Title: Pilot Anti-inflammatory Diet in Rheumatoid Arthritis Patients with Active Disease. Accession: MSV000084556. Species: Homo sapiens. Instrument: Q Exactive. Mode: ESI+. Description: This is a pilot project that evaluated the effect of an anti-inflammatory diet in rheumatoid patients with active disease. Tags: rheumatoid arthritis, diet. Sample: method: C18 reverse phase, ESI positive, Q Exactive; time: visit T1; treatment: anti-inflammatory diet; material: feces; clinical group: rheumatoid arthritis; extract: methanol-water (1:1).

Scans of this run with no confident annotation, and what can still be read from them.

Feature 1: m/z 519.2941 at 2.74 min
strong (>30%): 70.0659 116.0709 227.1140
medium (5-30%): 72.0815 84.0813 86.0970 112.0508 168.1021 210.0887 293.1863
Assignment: Small ions: 116.0709 C5H10NO2+, 112.0508 C4H6N3O+, 86.0970 C5H12N+, 84.0813 C5H10N+, 72.0815 C4H10N+, 70.0659 C4H8N+. Possible markers: 70.0659 (proline immonium).

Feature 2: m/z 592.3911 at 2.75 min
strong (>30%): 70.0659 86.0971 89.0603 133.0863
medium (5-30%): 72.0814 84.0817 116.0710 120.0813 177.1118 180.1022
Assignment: Best ion formula, uncertain: C26H58NO13+. Class: Organooxygen compounds. A better scan would help confirm this.
Peak formulas, by exact mass: 180.1022: C10H14NO2+; 177.1118: C8H17O4+; 133.0863: C6H13O3+; 89.0603: C4H9O2+

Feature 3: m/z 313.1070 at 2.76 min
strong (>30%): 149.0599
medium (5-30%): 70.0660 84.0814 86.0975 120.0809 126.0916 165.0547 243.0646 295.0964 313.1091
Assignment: Formula candidates: C10H21N2O7S+, score 0.08. Losses from the precursor: H2O to 295.0964. Small ions: 126.0916 C7H12NO+, 120.0809 C8H10N+, 84.0814 C5H10N+, 70.0660 C4H8N+. Possible markers: 84.0814 (lysine or pipecolate immonium).

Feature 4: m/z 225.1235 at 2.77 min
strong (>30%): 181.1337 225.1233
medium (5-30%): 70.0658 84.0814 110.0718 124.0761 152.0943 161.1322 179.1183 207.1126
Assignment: Best ion formula, uncertain: C11H17N2O3+. The call may need more than this one scan.
Peak formulas, by exact mass: 225.1233: C11H17N2O3+ (precursor); 207.1126: C11H15N2O2+ (H2O lost); 181.1337: C10H17N2O+ (CO2 lost); 179.1183: C10H15N2O+ (CH2O2 lost); 152.0943: C8H12N2O+•; 124.0761: C7H10NO+; 84.0814: C5H10N+; 70.0658: C4H8N+

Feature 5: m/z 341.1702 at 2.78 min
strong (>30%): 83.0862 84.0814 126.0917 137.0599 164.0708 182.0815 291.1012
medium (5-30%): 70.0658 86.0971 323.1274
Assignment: Best ion formula, uncertain: C16H25N2O6+. The call may need more than this one scan.
Peak formulas, by exact mass: 182.0815: C9H12NO3+; 164.0708: C9H10NO2+; 137.0599: C8H9O2+; 126.0917: C7H12NO+; 86.0971: C5H12N+; 84.0814: C5H10N+; 83.0862: C6H11+; 70.0658: C4H8N+

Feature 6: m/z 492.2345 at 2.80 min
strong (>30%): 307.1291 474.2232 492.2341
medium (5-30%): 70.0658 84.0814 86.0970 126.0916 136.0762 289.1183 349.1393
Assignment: Formula candidates: C24H34N3O8+, score 0.83. If right, neutral C24H33N3O8, [M+H]+. If C24H34N3O8+: fragments: 474.2232 C24H32N3O7+, 349.1393 C17H21N2O6+, 307.1291 C15H19N2O5+, 289.1183 C15H17N2O4+, 136.0762 C8H10NO+, 126.0916 C7H12NO+, 86.0970 C5H12N+, 84.0814 C5H10N+, 70.0658 C4H8N+.

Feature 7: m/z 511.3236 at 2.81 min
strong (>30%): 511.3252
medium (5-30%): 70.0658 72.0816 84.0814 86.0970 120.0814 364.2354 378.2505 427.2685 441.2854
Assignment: Small ions: 120.0814 C8H10N+, 86.0970 C5H12N+, 84.0814 C5H10N+, 72.0816 C4H10N+, 70.0658 C4H8N+. Possible markers: 120.0814 (phenylalanine immonium), 86.0970 (leucine or isoleucine immonium), 84.0814 (lysine or pipecolate immonium).

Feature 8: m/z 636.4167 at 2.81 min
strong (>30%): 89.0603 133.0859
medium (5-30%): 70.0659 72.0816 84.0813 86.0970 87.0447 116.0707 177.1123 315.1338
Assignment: Best ion formula, uncertain: C28H62NO14+. Class: Organooxygen compounds.
Peak formulas, by exact mass: 177.1123: C8H17O4+; 133.0859: C6H13O3+; 89.0603: C4H9O2+; 87.0447: C4H7O2+

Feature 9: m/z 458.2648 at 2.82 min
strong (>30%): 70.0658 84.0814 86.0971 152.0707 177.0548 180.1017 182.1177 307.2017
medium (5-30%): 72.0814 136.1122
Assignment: Best ion formula, uncertain: C25H36N3O5+.
Peak formulas, by exact mass: 307.2017: C17H27N2O3+; 182.1177: C10H16NO2+; 180.1017: C10H14NO2+; 177.0548: C10H9O3+; 152.0707: C8H10NO2+; 136.1122: C9H14N+; 86.0971: C5H12N+; 84.0814: C5H10N+; 72.0814: C4H10N+; 70.0658: C4H8N+

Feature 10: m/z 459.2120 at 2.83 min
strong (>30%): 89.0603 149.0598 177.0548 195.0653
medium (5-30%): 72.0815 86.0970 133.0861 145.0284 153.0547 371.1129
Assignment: Best ion formula, uncertain: C24H31N2O7+.
Peak formulas, by exact mass: 371.1129: C20H19O7+ (C4H12N2 lost); 195.0653: C10H11O4+; 177.0548: C10H9O3+; 153.0547: C8H9O3+; 149.0598: C9H9O2+; 145.0284: C9H5O2+; 86.0970: C5H12N+; 72.0815: C4H10N+

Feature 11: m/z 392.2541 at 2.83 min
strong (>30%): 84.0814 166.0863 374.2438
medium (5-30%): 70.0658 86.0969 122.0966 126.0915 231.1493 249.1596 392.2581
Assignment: Best ion formula, uncertain: C21H34N3O4+. The call may need more than this one scan.
Peak formulas, by exact mass: 392.2581: C21H34N3O4+ (precursor); 374.2438: C21H32N3O3+ (H2O lost); 249.1596: C14H21N2O2+; 231.1493: C14H19N2O+; 166.0863: C9H12NO2+; 126.0915: C7H12NO+; 122.0966: C8H12N+; 86.0969: C5H12N+; 84.0814: C5H10N+; 70.0658: C4H8N+

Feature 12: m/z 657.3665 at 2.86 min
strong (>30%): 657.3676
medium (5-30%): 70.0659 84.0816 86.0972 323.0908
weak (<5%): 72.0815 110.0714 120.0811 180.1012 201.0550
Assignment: Small ions: 120.0811 C8H10N+, 110.0714 C5H8N3+, 86.0972 C5H12N+, 84.0816 C5H10N+, 72.0815 C4H10N+, 70.0659 C4H8N+. Possible markers: 120.0811 (phenylalanine immonium), 110.0714 (histidine immonium), 86.0972 (leucine or isoleucine immonium).

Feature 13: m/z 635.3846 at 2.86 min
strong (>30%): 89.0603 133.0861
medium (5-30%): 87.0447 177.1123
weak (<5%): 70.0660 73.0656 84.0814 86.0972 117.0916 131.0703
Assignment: [M+H]+ of C28H58O15, probably HO-PEG14-OH, OCCOCCOCCOCCOCCOCCOCCOCCOCCOCCOCCOCCOCCOCCO. Class: Organooxygen compounds.
Peak formulas, by exact mass: 177.1123: C8H17O4+ (*CCOCCOCCOCCO); 133.0861: C6H13O3+ (*CCOCCOCCO); 131.0703: C6H11O3+; 89.0603: C4H9O2+ (*CCOCCO); 87.0447: C4H7O2+
Candidates for C28H58O15 [M+H]+, with the chance of each: HO-PEG14-OH, OCCOCCOCCOCCOCCOCCOCCOCCOCCOCCOCCOCCOCCOCCO (83%); none of these (17%)

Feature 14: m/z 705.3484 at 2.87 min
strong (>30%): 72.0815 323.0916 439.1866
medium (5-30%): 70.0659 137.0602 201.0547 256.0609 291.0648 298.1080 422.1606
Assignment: Best ion formula, uncertain: C38H49N4O9+.
Peak formulas, by exact mass: 439.1866: C24H27N2O6+; 422.1606: C24H24NO6+; 323.0916: C19H15O5+; 298.1080: C17H16NO4+; 256.0609: C14H10NO4+; 201.0547: C12H9O3+; 137.0602: C8H9O2+; 72.0815: C4H10N+; 70.0659: C4H8N+

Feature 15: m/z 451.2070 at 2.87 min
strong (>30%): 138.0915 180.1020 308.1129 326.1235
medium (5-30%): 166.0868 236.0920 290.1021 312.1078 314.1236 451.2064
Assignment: Best ion formula, uncertain: C22H31N2O8+. This ion alone may not settle the call.
Peak formulas, by exact mass: 451.2064: C22H31N2O8+ (precursor); 326.1235: C15H20NO7+; 314.1236: C14H20NO7+; 312.1078: C14H18NO7+; 308.1129: C15H18NO6+; 290.1021: C15H16NO5+; 236.0920: C12H14NO4+; 180.1020: C10H14NO2+; 166.0868: C9H12NO2+; 138.0915: C8H12NO+
